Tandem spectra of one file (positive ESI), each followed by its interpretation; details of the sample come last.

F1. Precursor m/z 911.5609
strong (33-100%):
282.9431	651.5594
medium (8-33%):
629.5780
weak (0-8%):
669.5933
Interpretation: Likely formula C47H85O13P ([M+Na]+, ion C47H85NaO13P+). A better scan would help confirm this. Eluted at 3091 s.

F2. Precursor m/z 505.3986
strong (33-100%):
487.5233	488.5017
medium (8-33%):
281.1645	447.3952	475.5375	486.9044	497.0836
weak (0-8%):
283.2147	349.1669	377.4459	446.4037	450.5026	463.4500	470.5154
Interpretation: Ion formula C30H53N2O4+; adduct and structure open. A better scan would help confirm this. Eluted at 3080 s.

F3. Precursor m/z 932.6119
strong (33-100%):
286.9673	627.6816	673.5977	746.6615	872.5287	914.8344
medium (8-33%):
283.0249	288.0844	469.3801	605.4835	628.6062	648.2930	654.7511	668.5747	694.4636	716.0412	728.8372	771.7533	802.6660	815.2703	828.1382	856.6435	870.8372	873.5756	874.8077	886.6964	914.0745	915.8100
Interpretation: Tentative composition C49H89NO13P+. What was isolated is the M+2 isotope of that ion. Eluted at 3052 s.

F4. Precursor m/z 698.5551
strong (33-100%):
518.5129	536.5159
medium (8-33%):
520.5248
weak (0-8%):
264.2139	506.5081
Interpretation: Ion formula C40H76NO8+; adduct and structure open. A better scan would help confirm this. Eluted at 3069 s.

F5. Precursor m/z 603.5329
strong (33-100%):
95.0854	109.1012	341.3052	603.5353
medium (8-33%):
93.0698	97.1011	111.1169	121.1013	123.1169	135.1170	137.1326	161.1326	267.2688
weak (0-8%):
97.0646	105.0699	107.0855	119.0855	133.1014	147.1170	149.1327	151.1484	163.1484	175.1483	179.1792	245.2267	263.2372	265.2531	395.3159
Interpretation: Likely formula C39H72O5 ([M+H-H2O]+, ion C39H71O4+). Eluted at 3073 s.
Annotated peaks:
93.0698 = C7H9+
95.0854 = C7H11+
97.0646 = C6H9O+
97.1011 = C7H13+
105.0699 = C8H9+
107.0855 = C8H11+
109.1012 = C8H13+
111.1169 = C8H15+
119.0855 = C9H11+
121.1013 = C9H13+
123.1169 = C9H15+
133.1014 = C10H13+
135.1170 = C10H15+
137.1326 = C10H17+
147.1170 = C11H15+
149.1327 = C11H17+
151.1484 = C11H19+
161.1326 = C12H17+
163.1484 = C12H19+
175.1483 = C13H19+
179.1792 = C13H23+
245.2267 = C18H29+
263.2372 = C18H31O+
265.2531 = C18H33O+
267.2688 = C18H35O+
341.3052 = C21H41O3+
395.3159 = C24H43O4+
603.5353 = C39H71O4+ precursor

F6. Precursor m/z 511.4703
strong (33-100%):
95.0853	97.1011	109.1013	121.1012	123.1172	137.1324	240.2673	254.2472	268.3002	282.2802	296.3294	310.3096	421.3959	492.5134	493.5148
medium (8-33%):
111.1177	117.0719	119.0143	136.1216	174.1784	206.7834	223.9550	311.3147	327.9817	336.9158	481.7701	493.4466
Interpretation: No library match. No formula scored well. Small ions: 137.1324 C10H17+, 123.1172 C9H15+, 121.1012 C9H13+, 109.1013 C8H13+, 97.1011 C7H13+, 95.0853 C7H11+. Eluted at 3093 s.

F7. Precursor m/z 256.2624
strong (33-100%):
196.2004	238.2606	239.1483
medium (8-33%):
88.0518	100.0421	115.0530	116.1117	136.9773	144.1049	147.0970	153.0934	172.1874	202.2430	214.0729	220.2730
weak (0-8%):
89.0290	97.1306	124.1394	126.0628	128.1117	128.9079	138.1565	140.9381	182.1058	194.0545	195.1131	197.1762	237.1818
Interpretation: Tentative composition C16H34NO+. Much of the strong signal is not assigned to this ion. Eluted at 3131 s.

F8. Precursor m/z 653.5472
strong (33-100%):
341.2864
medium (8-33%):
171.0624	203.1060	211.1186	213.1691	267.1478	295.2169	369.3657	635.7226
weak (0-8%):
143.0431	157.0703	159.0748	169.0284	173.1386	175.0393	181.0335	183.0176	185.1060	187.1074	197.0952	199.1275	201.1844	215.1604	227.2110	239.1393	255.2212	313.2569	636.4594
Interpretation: Ion formula C43H73O4+; adduct and structure open. A better scan would help confirm this. Eluted at 3116 s.

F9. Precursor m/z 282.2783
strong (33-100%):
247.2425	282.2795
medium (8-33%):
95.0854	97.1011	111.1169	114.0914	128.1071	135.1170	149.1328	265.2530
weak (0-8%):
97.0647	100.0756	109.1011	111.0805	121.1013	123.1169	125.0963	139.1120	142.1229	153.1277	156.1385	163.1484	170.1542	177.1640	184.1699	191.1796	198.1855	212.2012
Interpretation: Tentatively the lipid FA 18:1 amide (C18H35NO, [M+H]+). Eluted at 3083 s.
Annotated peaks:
95.0854 = C7H11+
97.0647 = C6H9O+
97.1011 = C7H13+
100.0756 = C5H10NO+
109.1011 = C8H13+
111.0805 = C7H11O+
111.1169 = C8H15+
114.0914 = C6H12NO+
121.1013 = C9H13+
123.1169 = C9H15+
125.0963 = C8H13O+
128.1071 = C7H14NO+
135.1170 = C10H15+
139.1120 = C9H15O+
142.1229 = C8H16NO+
149.1328 = C11H17+
153.1277 = C10H17O+
156.1385 = C9H18NO+
170.1542 = C10H20NO+
184.1699 = C11H22NO+ (C7H14 lost)
198.1855 = C12H24NO+ (C6H12 lost)
212.2012 = C13H26NO+ (C5H10 lost)
247.2425 = C18H31+ (H2O + NH3 lost)
265.2530 = C18H33O+ (NH3 lost)
282.2795 = C18H36NO+ precursor

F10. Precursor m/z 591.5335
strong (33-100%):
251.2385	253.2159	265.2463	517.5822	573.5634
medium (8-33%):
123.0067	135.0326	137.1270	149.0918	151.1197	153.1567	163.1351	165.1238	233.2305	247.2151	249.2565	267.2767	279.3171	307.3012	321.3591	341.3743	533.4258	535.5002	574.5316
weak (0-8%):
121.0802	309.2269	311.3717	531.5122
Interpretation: Tentative composition C38H71O4+. Eluted at 3078 s.

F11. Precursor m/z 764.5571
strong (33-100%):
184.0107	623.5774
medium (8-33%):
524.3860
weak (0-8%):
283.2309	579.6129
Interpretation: Tentative composition C44H79NO7P+. A better scan would help confirm this. Much of the strong signal is not assigned to this ion. Eluted at 3136 s.

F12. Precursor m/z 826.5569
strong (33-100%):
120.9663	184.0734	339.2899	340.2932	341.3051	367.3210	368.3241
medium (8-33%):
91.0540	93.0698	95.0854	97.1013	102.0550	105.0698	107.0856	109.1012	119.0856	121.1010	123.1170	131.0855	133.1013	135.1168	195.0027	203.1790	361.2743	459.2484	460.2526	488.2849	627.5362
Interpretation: Likely formula C45H80NO10P ([M+H]+, ion C45H81NO10P+). Eluted at 3098 s.
Annotated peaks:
91.0540 = C7H7+
93.0698 = C7H9+
95.0854 = C7H11+
97.1013 = C7H13+
102.0550 = C4H8NO2+
105.0698 = C8H9+
107.0856 = C8H11+
109.1012 = C8H13+
119.0856 = C9H11+
121.1010 = C9H13+
123.1170 = C9H15+
131.0855 = C10H11+
133.1013 = C10H13+
135.1168 = C10H15+
184.0734 = C5H15NO4P+
203.1790 = C15H23+
339.2899 = C21H39O3+
341.3051 = C21H41O3+
361.2743 = C23H37O3+
367.3210 = C23H43O3+
627.5362 = C41H71O4+
Ranked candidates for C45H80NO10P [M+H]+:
CCCCCC=CCC=CCC=CCC=CCCCC(=O)OC(COC(=O)CCCCCCCCCCCCCCCCC)COP(=O)(O)OCCNCC(=O)O, p=0.14
something else, p=0.86

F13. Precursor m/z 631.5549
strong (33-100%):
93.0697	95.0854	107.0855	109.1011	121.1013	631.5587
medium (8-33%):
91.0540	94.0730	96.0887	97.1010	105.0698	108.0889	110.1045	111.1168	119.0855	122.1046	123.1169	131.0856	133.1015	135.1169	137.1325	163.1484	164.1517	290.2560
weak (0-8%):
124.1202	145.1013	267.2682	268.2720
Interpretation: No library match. Tentative formulas, best first: C43H71N2O+ 0.25. Small ions: 163.1484 C12H19+, 145.1013 C11H13+, 137.1325 C10H17+, 135.1169 C10H15+, 133.1015 C10H13+, 131.0856 C10H11+, 123.1169 C9H15+, 121.1013 C9H13+, 119.0855 C9H11+, 111.1168 C8H15+, 109.1011 C8H13+, 107.0855 C8H11+, 105.0698 C8H9+, 97.1010 C7H13+, 95.0854 C7H11+, 93.0697 C7H9+, 91.0540 C7H7+. Eluted at 3098 s.

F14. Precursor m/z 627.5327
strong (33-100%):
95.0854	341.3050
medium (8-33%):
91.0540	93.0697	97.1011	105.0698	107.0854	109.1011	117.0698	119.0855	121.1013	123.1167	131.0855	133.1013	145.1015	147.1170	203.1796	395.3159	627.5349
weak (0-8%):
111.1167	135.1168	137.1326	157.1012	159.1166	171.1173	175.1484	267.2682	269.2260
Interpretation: Tentative composition C41H71O4+. Eluted at 3067 s.
Annotated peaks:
91.0540 = C7H7+
93.0697 = C7H9+
95.0854 = C7H11+
97.1011 = C7H13+
105.0698 = C8H9+
107.0854 = C8H11+
109.1011 = C8H13+
111.1167 = C8H15+
117.0698 = C9H9+
119.0855 = C9H11+
121.1013 = C9H13+
123.1167 = C9H15+
131.0855 = C10H11+
133.1013 = C10H13+
135.1168 = C10H15+
137.1326 = C10H17+
145.1015 = C11H13+
147.1170 = C11H15+
157.1012 = C12H13+
159.1166 = C12H15+
171.1173 = C13H15+
175.1484 = C13H19+
203.1796 = C15H23+
267.2682 = C18H35O+
269.2260 = C20H29+
341.3050 = C21H41O3+
395.3159 = C24H43O4+
627.5349 = C41H71O4+ precursor

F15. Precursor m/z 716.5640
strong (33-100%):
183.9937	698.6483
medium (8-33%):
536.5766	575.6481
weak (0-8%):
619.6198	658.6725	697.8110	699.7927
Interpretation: Tentative composition C40H78NO9+. A better scan would help confirm this. Much of the strong signal is not assigned to this ion. Eluted at 3071 s.

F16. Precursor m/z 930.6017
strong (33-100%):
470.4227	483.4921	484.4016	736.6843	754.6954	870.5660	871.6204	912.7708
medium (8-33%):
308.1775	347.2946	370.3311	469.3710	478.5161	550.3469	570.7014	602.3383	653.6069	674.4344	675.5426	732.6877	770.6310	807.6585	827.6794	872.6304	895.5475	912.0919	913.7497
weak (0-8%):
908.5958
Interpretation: Tentative composition C49H89NO13P+. A better scan would help confirm this. Eluted at 3119 s.

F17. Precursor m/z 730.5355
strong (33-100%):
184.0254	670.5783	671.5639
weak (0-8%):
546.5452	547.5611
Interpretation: Tentative composition C40H77NO8P+. A better scan would help confirm this. Eluted at 3062 s.

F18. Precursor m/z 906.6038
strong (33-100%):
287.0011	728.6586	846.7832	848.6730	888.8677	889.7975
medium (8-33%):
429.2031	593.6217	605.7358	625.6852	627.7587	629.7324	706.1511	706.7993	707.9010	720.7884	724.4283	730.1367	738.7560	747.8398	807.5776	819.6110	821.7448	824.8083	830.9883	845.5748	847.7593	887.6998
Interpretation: Tentative composition C47H89NO13P+. A better scan would help confirm this. Much of the strong signal is not assigned to this ion. Eluted at 3086 s.

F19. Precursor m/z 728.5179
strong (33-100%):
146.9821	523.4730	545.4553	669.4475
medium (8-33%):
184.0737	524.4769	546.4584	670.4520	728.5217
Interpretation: Likely formula C38H76NO8P ([M+Na]+, ion C38H76NNaO8P+). Eluted at 3064 s.
Annotated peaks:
146.9821 = C2H5NaO4P+
523.4730 = C33H63O4+
669.4475 = C35H67NaO8P+ (C3H9N lost)
728.5217 = C38H76NNaO8P+ precursor

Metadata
Source: Homo sapiens
Instrument: LTQ Orbitrap Velos
Study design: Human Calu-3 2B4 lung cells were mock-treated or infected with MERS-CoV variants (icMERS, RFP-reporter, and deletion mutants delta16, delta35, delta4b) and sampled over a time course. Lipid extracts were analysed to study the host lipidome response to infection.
This injection: method: lipidomics, positive mode; treatment: mock infection; time: 12 hours; material: Calu-3 2B4 cells
Title: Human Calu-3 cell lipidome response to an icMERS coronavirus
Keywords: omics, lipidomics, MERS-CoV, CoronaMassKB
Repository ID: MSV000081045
